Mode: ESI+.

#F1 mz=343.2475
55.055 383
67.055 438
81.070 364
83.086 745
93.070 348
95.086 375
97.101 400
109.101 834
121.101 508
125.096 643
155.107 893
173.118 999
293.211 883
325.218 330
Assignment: Ion C19H35O5+, likely [M+H]+ of C19H34O5; structure open. This scan alone may not settle the call. Estimated probability 0.85. Observed at 11.5 min.
Annotated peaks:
  m/z 55.055 C4H7+
  m/z 67.055 C5H7+
  m/z 81.070 C6H9+
  m/z 83.086 C6H11+
  m/z 93.070 C7H9+
  m/z 95.086 C7H11+
  m/z 97.101 C7H13+
  m/z 109.101 C8H13+
  m/z 121.101 C9H13+
  m/z 125.096 C8H13O+
  m/z 155.107 C9H15O2+
  m/z 173.118 C9H17O3+
  m/z 293.211 C18H29O3+ (CH6O2 lost)

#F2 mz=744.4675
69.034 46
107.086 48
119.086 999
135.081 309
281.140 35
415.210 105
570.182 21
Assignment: By mass alone: 135.081 C9H11O+, 119.086 C9H11+. Observed at 11.3 min.

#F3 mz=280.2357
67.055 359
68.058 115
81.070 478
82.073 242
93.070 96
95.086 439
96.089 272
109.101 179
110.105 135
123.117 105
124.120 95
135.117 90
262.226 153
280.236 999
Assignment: Ion formula C18H31O2+; adduct and structure open. Likely class: Fatty Acyls. The selected precursor is its M+1 isotope peak. Estimated probability 0.98. Observed at 11.3 min.

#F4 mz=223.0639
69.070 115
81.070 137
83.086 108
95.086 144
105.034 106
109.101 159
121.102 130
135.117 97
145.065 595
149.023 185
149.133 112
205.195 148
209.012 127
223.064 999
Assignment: By mass alone: 95.086 C7H11+, 83.086 C6H11+, 81.070 C6H9+, 69.070 C5H9+. Observed at 11.5 min.

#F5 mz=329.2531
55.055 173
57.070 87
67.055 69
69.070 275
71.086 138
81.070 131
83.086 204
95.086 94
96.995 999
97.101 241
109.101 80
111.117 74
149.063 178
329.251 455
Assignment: By mass alone: 111.117 C8H15+, 109.101 C8H13+, 97.101 C7H13+, 95.086 C7H11+, 83.086 C6H11+, 81.070 C6H9+, 71.086 C5H11+, 69.070 C5H9+, 67.055 C5H7+, 57.070 C4H9+, 55.055 C4H7+. Observed at 11.7 min.

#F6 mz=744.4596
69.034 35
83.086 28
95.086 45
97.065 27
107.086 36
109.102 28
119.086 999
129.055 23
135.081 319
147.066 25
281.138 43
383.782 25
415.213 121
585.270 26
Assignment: Formula candidates: C42H67NO8P+ (score 0.30, explains 88%). By mass alone: 135.081 C9H11O+, 119.086 C9H11+. Observed at 11.3 min.

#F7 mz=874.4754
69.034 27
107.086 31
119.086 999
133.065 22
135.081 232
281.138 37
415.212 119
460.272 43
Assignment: By mass alone: 135.081 C9H11O+, 119.086 C9H11+. Observed at 11.2 min.

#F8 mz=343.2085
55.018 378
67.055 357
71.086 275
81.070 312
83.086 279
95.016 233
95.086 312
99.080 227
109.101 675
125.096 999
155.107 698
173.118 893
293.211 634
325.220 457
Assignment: By mass alone: 173.118 C9H17O3+, 125.096 C8H13O+, 109.101 C8H13+, 99.080 C6H11O+, 95.086 C7H11+, 83.086 C6H11+, 81.070 C6H9+, 71.086 C5H11+, 67.055 C5H7+, 55.018 C3H3O+. Observed at 11.5 min.

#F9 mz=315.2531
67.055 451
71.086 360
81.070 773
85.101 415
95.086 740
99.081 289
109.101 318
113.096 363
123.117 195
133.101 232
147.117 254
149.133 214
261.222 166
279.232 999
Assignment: Ion C18H35O4+, likely [M+H]+ of C18H34O4; structure open. Estimated probability 0.93. Observed at 11.2 min.
Annotated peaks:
  m/z 67.055 C5H7+
  m/z 71.086 C5H11+
  m/z 81.070 C6H9+
  m/z 85.101 C6H13+
  m/z 95.086 C7H11+
  m/z 99.081 C6H11O+
  m/z 109.101 C8H13+
  m/z 113.096 C7H13O+
  m/z 123.117 C9H15+
  m/z 133.101 C10H13+
  m/z 147.117 C11H15+
  m/z 149.133 C11H17+
  m/z 261.222 C18H29O+ (3 H2O lost)
  m/z 279.232 C18H31O2+ (2 H2O lost)

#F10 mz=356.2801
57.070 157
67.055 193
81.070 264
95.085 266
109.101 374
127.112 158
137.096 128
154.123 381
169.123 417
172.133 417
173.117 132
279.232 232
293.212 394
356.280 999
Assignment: Ion formula C20H38NO4+; adduct and structure open. This scan alone may not settle the call. Estimated probability 0.90. Observed at 11.5 min.
Annotated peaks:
  m/z 57.070 C4H9+
  m/z 67.055 C5H7+
  m/z 81.070 C6H9+
  m/z 95.085 C7H11+
  m/z 109.101 C8H13+
  m/z 127.112 C8H15O+
  m/z 137.096 C9H13O+
  m/z 154.123 C9H16NO+
  m/z 169.123 C10H17O2+
  m/z 172.133 C9H18NO2+
  m/z 173.117 C9H17O3+
  m/z 279.232 C18H31O2+ (C2H7NO2 lost)
  m/z 293.212 C18H29O3+ (C2H9NO lost)
  m/z 356.280 C20H38NO4+ precursor

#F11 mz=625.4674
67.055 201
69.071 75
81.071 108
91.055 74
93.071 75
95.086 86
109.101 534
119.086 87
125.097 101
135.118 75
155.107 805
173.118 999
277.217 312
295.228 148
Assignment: Tentative composition C36H65O8+. Another ion of the same compound would help confirm this. Estimated probability 0.74. Observed at 11.4 min.
Annotated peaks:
  m/z 67.055 C5H7+
  m/z 69.071 C5H9+
  m/z 81.071 C6H9+
  m/z 91.055 C7H7+
  m/z 93.071 C7H9+
  m/z 95.086 C7H11+
  m/z 109.101 C8H13+
  m/z 119.086 C9H11+
  m/z 125.097 C8H13O+
  m/z 135.118 C10H15+
  m/z 155.107 C9H15O2+
  m/z 173.118 C9H17O3+
  m/z 277.217 C18H29O2+
  m/z 295.228 C18H31O3+

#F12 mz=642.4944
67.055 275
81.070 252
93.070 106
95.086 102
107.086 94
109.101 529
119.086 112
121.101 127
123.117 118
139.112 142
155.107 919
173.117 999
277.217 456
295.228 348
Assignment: Tentative composition C36H68NO8+. Another ion of the same compound would help confirm this. Estimated probability 0.87. Observed at 11.4 min.
Annotated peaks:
  m/z 67.055 C5H7+
  m/z 81.070 C6H9+
  m/z 93.070 C7H9+
  m/z 95.086 C7H11+
  m/z 107.086 C8H11+
  m/z 109.101 C8H13+
  m/z 119.086 C9H11+
  m/z 121.101 C9H13+
  m/z 123.117 C9H15+
  m/z 139.112 C9H15O+
  m/z 155.107 C9H15O2+
  m/z 173.117 C9H17O3+
  m/z 277.217 C18H29O2+
  m/z 295.228 C18H31O3+

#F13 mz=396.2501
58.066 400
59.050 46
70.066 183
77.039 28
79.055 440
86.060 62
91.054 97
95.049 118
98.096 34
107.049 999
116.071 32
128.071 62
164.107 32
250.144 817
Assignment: Formula candidates: C20H34N3O5+ (score 0.62, explains 97%). The first would be C20H33N3O5 as [M+H]+. If C20H34N3O5+: assigned ions: 250.144 C14H20NO3+, 128.071 C6H10NO2+, 107.049 C7H7O+, 95.049 C6H7O+, 91.054 C7H7+, 86.060 C4H8NO+, 79.055 C6H7+, 70.066 C4H8N+, 59.050 C3H7O+, 58.066 C3H8N+. Observed at 11.6 min.

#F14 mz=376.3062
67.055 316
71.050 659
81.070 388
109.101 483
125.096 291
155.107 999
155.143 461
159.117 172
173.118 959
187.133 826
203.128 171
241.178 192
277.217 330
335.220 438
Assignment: Ion C20H42NO5+, likely [M+NH4]+ of C20H38O5; structure open. Estimated probability 0.88. Observed at 11.4 min.
Annotated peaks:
  m/z 67.055 C5H7+
  m/z 71.050 C4H7O+
  m/z 81.070 C6H9+
  m/z 109.101 C8H13+
  m/z 125.096 C8H13O+
  m/z 155.107 C9H15O2+
  m/z 155.143 C10H19O+
  m/z 159.117 C12H15+
  m/z 173.118 C9H17O3+
  m/z 187.133 C10H19O3+
  m/z 203.128 C10H19O4+
  m/z 277.217 C18H29O2+ (C2H13NO3 lost)

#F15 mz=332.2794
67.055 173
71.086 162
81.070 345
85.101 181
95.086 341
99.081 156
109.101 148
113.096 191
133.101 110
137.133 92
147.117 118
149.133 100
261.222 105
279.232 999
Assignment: Ion C18H38NO4+, likely [M+NH4]+ of C18H34O4; structure open. Estimated probability 0.98. Observed at 11.2 min.
Annotated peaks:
  m/z 67.055 C5H7+
  m/z 71.086 C5H11+
  m/z 81.070 C6H9+
  m/z 85.101 C6H13+
  m/z 95.086 C7H11+
  m/z 99.081 C6H11O+
  m/z 109.101 C8H13+
  m/z 113.096 C7H13O+
  m/z 133.101 C10H13+
  m/z 137.133 C10H17+
  m/z 147.117 C11H15+
  m/z 149.133 C11H17+
  m/z 261.222 C18H29O+ (H9NO3 lost)
  m/z 279.232 C18H31O2+ (2 H2O + NH3 lost)

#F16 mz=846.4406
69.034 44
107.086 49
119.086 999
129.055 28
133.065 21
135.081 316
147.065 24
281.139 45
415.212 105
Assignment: By mass alone: 135.081 C9H11O+, 119.086 C9H11+. Observed at 11.2 min.

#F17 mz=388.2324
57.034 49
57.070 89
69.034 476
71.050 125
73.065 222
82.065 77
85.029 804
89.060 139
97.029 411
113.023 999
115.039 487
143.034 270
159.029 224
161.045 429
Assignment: Formula candidates: C19H34NO7+ (score 0.53, explains 98%). If C19H34NO7+: peaks explained: 161.045 C6H9O5+, 159.029 C6H7O5+, 143.034 C6H7O4+, 115.039 C5H7O3+, 113.023 C5H5O3+, 97.029 C5H5O2+, 89.060 C4H9O2+, 85.029 C4H5O2+, 73.065 C4H9O+, 71.050 C4H7O+, 69.034 C4H5O+, 57.070 C4H9+, 57.034 C3H5O+. Observed at 11.8 min.

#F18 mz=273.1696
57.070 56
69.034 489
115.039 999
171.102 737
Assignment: Tentatively dibutyl oxolane-2,5-dicarboxylate, CCCCOC(=O)C1CCC(C(=O)OCCCC)O1 (C14H24O5, [M+H]+). Estimated probability 0.55. Observed at 11.5 min.
Chance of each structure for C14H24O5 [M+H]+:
  0.55 dibutyl oxolane-2,5-dicarboxylate, CCCCOC(=O)C1CCC(C(=O)OCCCC)O1
  0.06 bis(2-methylpropyl) oxolane-2,5-dicarboxylate, CC(C)COC(=O)C1CCC(C(=O)OCC(C)C)O1
  0.39 something else
Annotated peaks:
  m/z 57.070 C4H9+
  m/z 69.034 C4H5O+
  m/z 115.039 C5H7O3+
  m/z 171.102 C9H15O3+

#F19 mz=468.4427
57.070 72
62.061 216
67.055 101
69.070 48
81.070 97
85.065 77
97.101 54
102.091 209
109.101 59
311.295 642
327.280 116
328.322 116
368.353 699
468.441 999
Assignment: Tentatively CCCCCCCCCCCCCCCCCC(=O)OCCN1C(C)(C)CC(O)CC1(C)C or a related isomer (C29H57NO3, [M+H]+). Estimated probability 0.70. Observed at 11.4 min.
Chance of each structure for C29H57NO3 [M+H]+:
  0.70 CCCCCCCCCCCCCCCCCC(=O)OCCN1C(C)(C)CC(O)CC1(C)C
  0.30 something else
Annotated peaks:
  m/z 57.070 C4H9+
  m/z 62.061 C2H8NO+
  m/z 67.055 C5H7+
  m/z 69.070 C5H9+
  m/z 81.070 C6H9+
  m/z 85.065 C5H9O+
  m/z 97.101 C7H13+
  m/z 102.091 C5H12NO+
  m/z 109.101 C8H13+
  m/z 311.295 C20H39O2+
  m/z 328.322 C20H42NO2+
  m/z 368.353 C23H46NO2+
  m/z 468.441 C29H58NO3+ precursor

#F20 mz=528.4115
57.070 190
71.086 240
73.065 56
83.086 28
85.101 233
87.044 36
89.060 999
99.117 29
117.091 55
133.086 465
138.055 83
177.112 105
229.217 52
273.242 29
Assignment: Likely CCCCCCCCCCOCCOCCOCCOCCOCCOCCOCCOCCO or a close isomer (C26H54O9, [M+NH4]+). Likely class: Organooxygen compounds. Estimated probability 0.71. Observed at 11.8 min.
Chance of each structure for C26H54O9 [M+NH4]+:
  0.71 CCCCCCCCCCOCCOCCOCCOCCOCCOCCOCCOCCO
  0.29 something else
Annotated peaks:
  m/z 57.070 C4H9+
  m/z 71.086 C5H11+
  m/z 73.065 C4H9O+
  m/z 85.101 C6H13+
  m/z 89.060 C4H9O2+
  m/z 117.091 C6H13O2+
  m/z 133.086 C6H13O3+
  m/z 177.112 C8H17O4+
  m/z 229.217 C14H29O2+

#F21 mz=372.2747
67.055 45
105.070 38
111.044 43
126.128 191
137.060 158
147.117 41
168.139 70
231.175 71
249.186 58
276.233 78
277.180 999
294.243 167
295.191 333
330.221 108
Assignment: Tentative composition C20H38NO5+. Another ion of the same compound would help confirm this. Estimated probability 0.52. Observed at 11.5 min.
Annotated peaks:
  m/z 67.055 C5H7+
  m/z 111.044 C6H7O2+
  m/z 126.128 C8H16N+
  m/z 137.060 C8H9O2+
  m/z 147.117 C11H15+
  m/z 168.139 C10H18NO+
  m/z 276.233 C18H30NO+ (C2H8O4 lost)
  m/z 277.180 C17H25O3+ (C3H13NO2 lost)
  m/z 294.243 C18H32NO2+ (C2H6O3 lost)
  m/z 295.191 C17H27O4+ (C3H11NO lost)

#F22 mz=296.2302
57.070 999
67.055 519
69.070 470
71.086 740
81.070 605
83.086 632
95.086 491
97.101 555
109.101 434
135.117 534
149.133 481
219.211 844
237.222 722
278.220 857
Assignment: Tentative composition C18H31O3+. The selected precursor is its M+1 isotope peak. Estimated probability 0.90. Observed at 11.7 min.

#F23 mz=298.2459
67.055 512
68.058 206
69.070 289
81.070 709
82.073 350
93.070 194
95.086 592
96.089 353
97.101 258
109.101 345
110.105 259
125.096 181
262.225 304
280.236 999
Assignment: Ion formula C18H33O3+; adduct and structure open. The selected precursor is its M+1 isotope peak. Estimated probability 0.98. Observed at 11.3 min.

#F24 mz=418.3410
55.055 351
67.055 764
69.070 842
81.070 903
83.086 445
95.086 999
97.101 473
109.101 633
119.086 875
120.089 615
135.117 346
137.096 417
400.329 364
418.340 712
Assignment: Ion formula C27H45O3+; adduct and structure open. The selected precursor is its M+1 isotope peak. Estimated probability 0.93. Observed at 11.3 min.

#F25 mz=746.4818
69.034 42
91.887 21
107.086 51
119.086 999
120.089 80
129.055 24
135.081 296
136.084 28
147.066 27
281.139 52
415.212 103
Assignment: By mass alone: 135.081 C9H11O+, 119.086 C9H11+, 107.086 C8H11+. Observed at 11.2 min.

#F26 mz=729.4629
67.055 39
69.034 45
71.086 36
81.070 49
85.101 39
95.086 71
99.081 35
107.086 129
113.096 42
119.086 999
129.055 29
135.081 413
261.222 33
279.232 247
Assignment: Formula candidates: C35H69O15+ (score 0.41, explains 97%). By mass alone: 135.081 C9H11O+, 119.086 C9H11+, 107.086 C8H11+, 95.086 C7H11+. Observed at 11.2 min.

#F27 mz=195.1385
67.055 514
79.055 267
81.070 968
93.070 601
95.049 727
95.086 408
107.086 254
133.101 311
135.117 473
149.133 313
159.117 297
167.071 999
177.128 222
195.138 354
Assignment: Ion formula C12H19O2+; adduct and structure open. Estimated probability 1.00. Observed at 11.3 min.
Annotated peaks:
  m/z 67.055 C5H7+
  m/z 79.055 C6H7+
  m/z 81.070 C6H9+
  m/z 93.070 C7H9+
  m/z 95.049 C6H7O+
  m/z 95.086 C7H11+
  m/z 107.086 C8H11+ (C4H8O2 lost)
  m/z 133.101 C10H13+ (C2H6O2 lost)
  m/z 135.117 C10H15+ (C2H4O2 lost)
  m/z 149.133 C11H17+ (CH2O2 lost)
  m/z 159.117 C12H15+ (2 H2O lost)
  m/z 177.128 C12H17O+ (H2O lost)
  m/z 195.138 C12H19O2+ precursor

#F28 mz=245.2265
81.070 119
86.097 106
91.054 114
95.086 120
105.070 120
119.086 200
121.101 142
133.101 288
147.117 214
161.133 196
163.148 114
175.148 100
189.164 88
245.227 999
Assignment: Neutral losses: C4H8 to 189.164. By mass alone: 163.148 C12H19+, 161.133 C12H17+, 147.117 C11H15+, 133.101 C10H13+, 121.101 C9H13+, 119.086 C9H11+, 105.070 C8H9+, 95.086 C7H11+, 91.054 C7H7+, 81.070 C6H9+. Observed at 11.6 min.

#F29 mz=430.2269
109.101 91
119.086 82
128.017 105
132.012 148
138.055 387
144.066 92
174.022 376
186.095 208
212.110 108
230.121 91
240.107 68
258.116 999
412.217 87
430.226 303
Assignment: Tentative composition C21H36NO6S+. Estimated probability 0.64. Observed at 11.6 min.
Annotated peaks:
  m/z 109.101 C8H13+
  m/z 119.086 C9H11+
  m/z 128.017 C5H6NOS+
  m/z 132.012 C4H6NO2S+
  m/z 138.055 C7H8NO2+
  m/z 144.066 C6H10NO3+
  m/z 174.022 C6H8NO3S+
  m/z 186.095 C9H16NOS+
  m/z 212.110 C11H18NOS+
  m/z 230.121 C11H20NO2S+
  m/z 240.107 C12H18NO2S+
  m/z 258.116 C12H20NO3S+
  m/z 412.217 C21H34NO5S+ (H2O lost)
  m/z 430.226 C21H36NO6S+ precursor

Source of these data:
Source given for the study: 818|Bacteroides thetaiotaomicron
MS platform: Q Exactive
Method: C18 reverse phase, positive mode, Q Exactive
Time: 0 h
Medium: PSB
Treatment: Tomato extract
Extract: C18 SPE, methanol-water (1:1)
Title: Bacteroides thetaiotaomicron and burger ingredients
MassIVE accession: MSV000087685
